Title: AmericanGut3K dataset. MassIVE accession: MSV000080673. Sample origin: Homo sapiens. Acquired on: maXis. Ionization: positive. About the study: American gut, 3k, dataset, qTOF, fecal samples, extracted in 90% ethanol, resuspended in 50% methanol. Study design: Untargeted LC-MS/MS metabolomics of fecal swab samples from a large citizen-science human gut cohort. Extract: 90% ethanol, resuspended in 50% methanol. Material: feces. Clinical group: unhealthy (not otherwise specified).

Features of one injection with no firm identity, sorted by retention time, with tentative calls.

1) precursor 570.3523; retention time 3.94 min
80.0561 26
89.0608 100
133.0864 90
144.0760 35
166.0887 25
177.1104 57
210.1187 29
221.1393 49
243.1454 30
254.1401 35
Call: Ion formula probably C26H52NO12+. A better scan would help confirm this.

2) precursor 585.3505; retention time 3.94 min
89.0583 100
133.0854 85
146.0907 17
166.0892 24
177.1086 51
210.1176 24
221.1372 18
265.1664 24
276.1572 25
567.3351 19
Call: Ion formula probably C27H53O13+. A better scan would help confirm this.

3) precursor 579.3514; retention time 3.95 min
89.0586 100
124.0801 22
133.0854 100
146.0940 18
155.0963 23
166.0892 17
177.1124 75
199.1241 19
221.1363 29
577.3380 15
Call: Ion formula probably C32H51O9+. A better scan would help confirm this.

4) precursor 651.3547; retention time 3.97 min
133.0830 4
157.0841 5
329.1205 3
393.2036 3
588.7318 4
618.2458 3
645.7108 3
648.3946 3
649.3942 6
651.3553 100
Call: Ion formula probably C29H56NaO14+. This ion alone may not settle the call.

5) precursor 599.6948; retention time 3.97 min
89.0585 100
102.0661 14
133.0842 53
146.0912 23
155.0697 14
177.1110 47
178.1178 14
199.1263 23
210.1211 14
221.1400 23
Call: Small ions: 146.0912 C5H12N3O2+, 89.0585 C4H9O2+. Often a marker: 89.0585 (polyethylene glycol unit); isomers are possible.

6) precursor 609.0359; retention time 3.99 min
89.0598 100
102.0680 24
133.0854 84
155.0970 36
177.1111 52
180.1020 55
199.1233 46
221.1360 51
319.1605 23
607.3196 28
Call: Small ions: 89.0598 C4H9O2+. Often a marker: 89.0598 (polyethylene glycol unit); isomers are possible.

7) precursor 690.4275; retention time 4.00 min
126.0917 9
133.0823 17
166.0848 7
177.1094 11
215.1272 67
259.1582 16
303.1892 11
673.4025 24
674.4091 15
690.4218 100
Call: Mass differences fit NH3 to 673.4025. C31H64NO15+; most likely C31H60O15 as [M+NH4]+. No structure assigned. A better scan would help confirm this.
Candidates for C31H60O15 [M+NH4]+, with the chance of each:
  0.16 O=C(O)CCCCCCCC(=O)OCCOCCOCCOCCOCCOCCOCCOCCOCCOCCOCCO (in silico)
  0.84 not listed

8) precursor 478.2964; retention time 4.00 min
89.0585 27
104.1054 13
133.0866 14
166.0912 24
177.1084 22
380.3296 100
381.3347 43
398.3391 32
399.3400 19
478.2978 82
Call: Mass differences fit SO3 to 398.3391. Ion formula probably C27H44NO4S+. A better scan would help confirm this.

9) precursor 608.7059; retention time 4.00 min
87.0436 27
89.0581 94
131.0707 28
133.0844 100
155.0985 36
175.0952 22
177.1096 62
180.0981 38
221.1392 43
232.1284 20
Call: Small ions: 131.0707 C6H11O3+, 87.0436 C4H7O2+.

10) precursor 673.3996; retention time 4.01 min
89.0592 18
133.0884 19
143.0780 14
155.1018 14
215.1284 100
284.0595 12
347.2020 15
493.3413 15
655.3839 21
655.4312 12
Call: Ion formula probably C31H61O15+. A better scan would help confirm this.

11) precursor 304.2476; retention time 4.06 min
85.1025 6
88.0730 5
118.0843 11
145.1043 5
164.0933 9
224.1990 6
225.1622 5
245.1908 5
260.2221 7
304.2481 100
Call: Ion formula probably C16H34NO4+. A better scan would help confirm this.

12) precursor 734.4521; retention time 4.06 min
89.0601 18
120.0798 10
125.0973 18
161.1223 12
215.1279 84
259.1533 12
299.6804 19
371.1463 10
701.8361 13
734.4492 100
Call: C33H68NO16+; most likely C33H64O16 as [M+NH4]+. No structure assigned. A better scan would help confirm this.
Candidates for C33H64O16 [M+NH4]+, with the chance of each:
  0.16 O=C(O)CCCCCCCC(=O)OCCOCCOCCOCCOCCOCCOCCOCCOCCOCCOCCOCCO (in silico)
  0.84 not listed

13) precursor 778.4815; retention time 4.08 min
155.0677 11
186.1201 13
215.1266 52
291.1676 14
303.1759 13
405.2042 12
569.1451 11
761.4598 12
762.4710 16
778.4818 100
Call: Ion formula probably C35H72NO17+. A better scan would help confirm this.

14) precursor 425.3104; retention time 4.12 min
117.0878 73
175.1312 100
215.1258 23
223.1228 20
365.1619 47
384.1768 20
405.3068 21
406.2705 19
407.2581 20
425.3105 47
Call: Ion formula probably C21H45O8+.

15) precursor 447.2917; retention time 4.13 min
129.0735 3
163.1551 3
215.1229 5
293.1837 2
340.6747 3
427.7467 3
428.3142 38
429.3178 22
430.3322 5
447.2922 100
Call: Ion formula probably C21H44NaO8+. This ion alone may not settle the call.

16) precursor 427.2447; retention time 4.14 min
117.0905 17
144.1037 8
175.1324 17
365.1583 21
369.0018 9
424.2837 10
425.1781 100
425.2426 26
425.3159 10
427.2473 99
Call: Ion formula probably C26H35O5+. A better scan would help confirm this.

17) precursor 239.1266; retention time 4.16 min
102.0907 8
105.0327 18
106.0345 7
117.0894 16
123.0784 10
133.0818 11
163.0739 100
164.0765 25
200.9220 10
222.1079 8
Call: Ion formula probably C13H19O4+. A better scan would help confirm this.

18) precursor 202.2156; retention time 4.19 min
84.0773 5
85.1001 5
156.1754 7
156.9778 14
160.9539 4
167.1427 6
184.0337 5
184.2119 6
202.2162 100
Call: Composition C12H28NO+; not identified further. A better scan would help confirm this.

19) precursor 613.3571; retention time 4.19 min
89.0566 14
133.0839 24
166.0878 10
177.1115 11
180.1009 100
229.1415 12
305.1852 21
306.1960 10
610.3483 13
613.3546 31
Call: Ion formula probably C33H49N4O7+. A better scan would help confirm this.

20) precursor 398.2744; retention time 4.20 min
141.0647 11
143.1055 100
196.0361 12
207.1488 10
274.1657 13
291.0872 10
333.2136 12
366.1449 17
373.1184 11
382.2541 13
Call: Ion formula probably C18H40NO8+. A better scan would help confirm this.

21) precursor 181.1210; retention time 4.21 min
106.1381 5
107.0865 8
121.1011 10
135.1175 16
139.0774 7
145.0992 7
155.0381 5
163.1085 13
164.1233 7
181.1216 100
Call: Mass differences fit 2 H2O to 145.0992. Ion formula probably C11H17O2+. A better scan would help confirm this.

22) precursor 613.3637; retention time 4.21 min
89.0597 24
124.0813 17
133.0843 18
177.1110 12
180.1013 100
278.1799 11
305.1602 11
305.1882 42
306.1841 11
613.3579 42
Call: Ion formula probably C33H49N4O7+. A better scan would help confirm this.

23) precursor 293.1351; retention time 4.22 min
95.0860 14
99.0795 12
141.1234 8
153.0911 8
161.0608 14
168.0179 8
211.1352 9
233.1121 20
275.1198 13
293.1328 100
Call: Small ions: 95.0860 C7H11+.

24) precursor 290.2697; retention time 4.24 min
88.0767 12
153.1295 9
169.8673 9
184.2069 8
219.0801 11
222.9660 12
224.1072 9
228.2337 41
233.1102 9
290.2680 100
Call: Ion formula probably C16H36NO3+. A better scan would help confirm this.

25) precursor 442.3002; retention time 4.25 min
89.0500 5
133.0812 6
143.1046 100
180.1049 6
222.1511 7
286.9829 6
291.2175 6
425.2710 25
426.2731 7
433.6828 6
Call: Mass differences fit NH3 to 425.2710. Ion formula probably C20H44NO9+. This ion alone may not settle the call. Some main peaks are unassigned, so the spectrum may be mixed.

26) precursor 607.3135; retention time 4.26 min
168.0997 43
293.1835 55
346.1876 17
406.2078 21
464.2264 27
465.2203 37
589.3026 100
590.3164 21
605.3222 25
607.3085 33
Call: Mass differences fit H2O to 589.3026. C33H43N4O7+; most likely C33H42N4O7 as [M+H]+. No structure assigned. Class: Tetrapyrroles and derivatives. A better scan would help confirm this.

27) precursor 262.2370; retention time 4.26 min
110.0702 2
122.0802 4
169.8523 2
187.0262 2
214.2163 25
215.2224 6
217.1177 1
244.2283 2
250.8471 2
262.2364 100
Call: Peaks explained: 214.2163 C13H28NO+, 122.0802 C4H12NO3+. Ion formula probably C14H32NO3+.

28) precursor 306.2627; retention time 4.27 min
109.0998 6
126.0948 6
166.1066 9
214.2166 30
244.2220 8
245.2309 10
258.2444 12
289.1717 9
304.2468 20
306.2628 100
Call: Ion formula probably C16H36NO4+. A better scan would help confirm this.

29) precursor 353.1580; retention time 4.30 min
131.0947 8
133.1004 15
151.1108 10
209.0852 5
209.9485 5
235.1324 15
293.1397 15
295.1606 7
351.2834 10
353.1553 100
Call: Ion formula probably C16H26NaO7+. A better scan would help confirm this.

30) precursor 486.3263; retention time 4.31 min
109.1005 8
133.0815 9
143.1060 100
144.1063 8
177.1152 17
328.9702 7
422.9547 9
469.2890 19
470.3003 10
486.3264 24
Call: C22H48NO10+; most likely C22H44O10 as [M+NH4]+. No structure assigned. A better scan would help confirm this.
Candidates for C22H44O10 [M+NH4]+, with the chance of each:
  0.41 CCCCCC(=O)OCCOCCOCCOCCOCCOCCOCCOCCO
  0.59 not listed
